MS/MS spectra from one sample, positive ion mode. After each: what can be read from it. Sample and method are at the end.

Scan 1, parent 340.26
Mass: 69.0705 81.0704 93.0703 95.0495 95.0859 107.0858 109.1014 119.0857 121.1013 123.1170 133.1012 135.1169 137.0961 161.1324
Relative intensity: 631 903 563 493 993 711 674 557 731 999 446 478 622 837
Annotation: By mass alone: 161.1324 C12H17+, 137.0961 C9H13O+, 119.0857 C9H11+, 109.1014 C8H13+, 107.0858 C8H11+, 95.0859 C7H11+, 95.0495 C6H7O+, 93.0703 C7H9+, 81.0704 C6H9+, 69.0705 C5H9+. RT = 4.7 min

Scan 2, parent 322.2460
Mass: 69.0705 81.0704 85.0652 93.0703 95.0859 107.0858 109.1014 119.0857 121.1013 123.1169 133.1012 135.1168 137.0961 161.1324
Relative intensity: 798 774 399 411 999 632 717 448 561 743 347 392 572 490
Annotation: Ion formula C20H33O3+; adduct and structure open. What was isolated is the M+1 isotope of that ion. Estimated probability 0.91. RT = 4.7 min

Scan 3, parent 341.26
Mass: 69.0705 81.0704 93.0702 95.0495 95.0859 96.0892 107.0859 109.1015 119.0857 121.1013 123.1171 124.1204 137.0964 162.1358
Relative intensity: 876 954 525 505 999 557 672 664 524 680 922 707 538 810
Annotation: By mass alone: 137.0964 C9H13O+, 119.0857 C9H11+, 109.1015 C8H13+, 107.0859 C8H11+, 95.0859 C7H11+, 95.0495 C6H7O+, 93.0702 C7H9+, 81.0704 C6H9+, 69.0705 C5H9+. RT = 4.7 min

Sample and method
Organism or sample type: Euphorbiaceae
Acquired on: Q-Exactive Plus
Preparation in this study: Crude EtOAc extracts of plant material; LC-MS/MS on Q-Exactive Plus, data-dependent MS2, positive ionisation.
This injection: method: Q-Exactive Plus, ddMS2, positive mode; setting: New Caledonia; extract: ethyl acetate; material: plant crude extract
Project: New Caledonian Euphorbiaceae part2
MassIVE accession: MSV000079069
